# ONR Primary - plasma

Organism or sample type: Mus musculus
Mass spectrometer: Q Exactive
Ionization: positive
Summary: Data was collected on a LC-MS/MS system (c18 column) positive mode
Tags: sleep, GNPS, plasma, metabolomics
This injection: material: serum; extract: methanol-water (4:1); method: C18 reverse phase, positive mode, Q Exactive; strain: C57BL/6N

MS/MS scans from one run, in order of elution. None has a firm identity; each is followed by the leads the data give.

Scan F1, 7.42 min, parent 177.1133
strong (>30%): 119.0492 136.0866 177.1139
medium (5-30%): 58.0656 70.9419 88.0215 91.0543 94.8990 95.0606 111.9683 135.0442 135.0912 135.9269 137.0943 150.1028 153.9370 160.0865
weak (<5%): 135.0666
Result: Ion formula probably C9H13N4+. This ion alone may not settle the call.

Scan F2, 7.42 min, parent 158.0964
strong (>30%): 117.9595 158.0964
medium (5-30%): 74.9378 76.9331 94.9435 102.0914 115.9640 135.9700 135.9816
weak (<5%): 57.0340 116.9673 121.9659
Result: Likely inorganic or metal-containing ion.

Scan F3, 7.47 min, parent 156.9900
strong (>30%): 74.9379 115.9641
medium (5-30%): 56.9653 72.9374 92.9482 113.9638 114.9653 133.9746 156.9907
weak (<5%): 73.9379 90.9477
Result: Likely inorganic or metal-containing ion.

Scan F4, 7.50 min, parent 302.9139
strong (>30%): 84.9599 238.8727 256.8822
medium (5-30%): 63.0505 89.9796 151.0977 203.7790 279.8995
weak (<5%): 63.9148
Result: Likely inorganic or metal-containing ion.

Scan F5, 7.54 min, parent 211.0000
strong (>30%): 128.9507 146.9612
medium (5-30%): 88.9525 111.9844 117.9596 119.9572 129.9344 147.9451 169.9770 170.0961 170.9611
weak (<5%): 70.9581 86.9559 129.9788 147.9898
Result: Likely inorganic or metal-containing ion.

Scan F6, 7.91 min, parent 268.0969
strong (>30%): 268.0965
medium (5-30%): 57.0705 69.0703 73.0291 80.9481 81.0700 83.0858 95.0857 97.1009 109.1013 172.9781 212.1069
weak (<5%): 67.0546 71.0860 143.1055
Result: Composition C16H14NO3+; not identified further.

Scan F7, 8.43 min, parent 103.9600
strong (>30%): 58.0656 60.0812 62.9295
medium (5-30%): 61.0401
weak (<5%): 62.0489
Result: Unknown.

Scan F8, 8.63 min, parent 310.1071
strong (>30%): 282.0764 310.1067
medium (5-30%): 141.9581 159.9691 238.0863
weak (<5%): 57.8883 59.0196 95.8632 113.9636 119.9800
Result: C18H16NO4+; most likely C18H15NO4 as [M+H]+. No structure assigned.
Candidates for C18H15NO4 [M+H]+, with the chance of each: ethyl 4-(1,3-dioxo-4H-isoquinolin-2-yl)benzoate, CCOC(=O)c1ccc(N2C(=O)Cc3ccccc3C2=O)cc1: 39%; ethyl 2-(4-hydroxyphenyl)-4-oxo-1H-quinoline-6-carboxylate, CCOC(=O)c1ccc2[nH]c(-c3ccc(O)cc3)cc(=O)c2c1: 5%; something else: 56%
Annotated peaks: m/z 310.1067 precursor; m/z 282.0764 C16H12NO4+ loss of C2H4; m/z 238.0863 C15H12NO2+ loss of C3H4O2

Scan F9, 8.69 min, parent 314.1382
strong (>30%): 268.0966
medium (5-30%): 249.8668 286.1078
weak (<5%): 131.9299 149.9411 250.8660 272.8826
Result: Candidate ion formulas, none certain: C18H20NO4+ (score 0.85, explains 45%). If C18H20NO4+: assigned ions: 286.1078 C16H16NO4+, 268.0966 C16H14NO3+. Mass differences fit C2H4 to 286.1078, C2H6O to 268.0966.

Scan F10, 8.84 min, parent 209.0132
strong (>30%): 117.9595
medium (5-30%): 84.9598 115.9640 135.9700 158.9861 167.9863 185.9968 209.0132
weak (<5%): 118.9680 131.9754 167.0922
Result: Likely inorganic or metal-containing ion.

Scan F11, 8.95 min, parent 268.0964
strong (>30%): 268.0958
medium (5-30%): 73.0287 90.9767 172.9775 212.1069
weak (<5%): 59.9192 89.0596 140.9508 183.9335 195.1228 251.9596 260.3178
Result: Ion formula probably C16H14NO3+.

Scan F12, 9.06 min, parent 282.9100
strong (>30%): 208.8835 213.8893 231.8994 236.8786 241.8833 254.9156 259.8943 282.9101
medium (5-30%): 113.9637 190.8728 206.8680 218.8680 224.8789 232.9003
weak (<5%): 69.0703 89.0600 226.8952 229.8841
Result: Likely inorganic or metal-containing ion.

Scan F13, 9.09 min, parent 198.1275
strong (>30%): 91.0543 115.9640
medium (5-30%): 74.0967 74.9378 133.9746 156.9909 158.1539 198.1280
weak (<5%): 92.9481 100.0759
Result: Composition C14H16N+; not identified further. Much of the strong signal is not assigned to this ion.

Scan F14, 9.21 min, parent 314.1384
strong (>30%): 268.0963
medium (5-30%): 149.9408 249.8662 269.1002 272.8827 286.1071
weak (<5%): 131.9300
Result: Candidate ion formulas, none certain: C18H20NO4+ (score 0.43, explains 34%). Mass differences fit C2H4 to 286.1071, C2H6O to 268.0963.

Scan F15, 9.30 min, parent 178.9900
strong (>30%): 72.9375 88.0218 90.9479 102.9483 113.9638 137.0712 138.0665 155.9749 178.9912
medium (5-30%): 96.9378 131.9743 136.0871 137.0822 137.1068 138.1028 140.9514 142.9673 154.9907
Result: Likely inorganic or metal-containing ion.
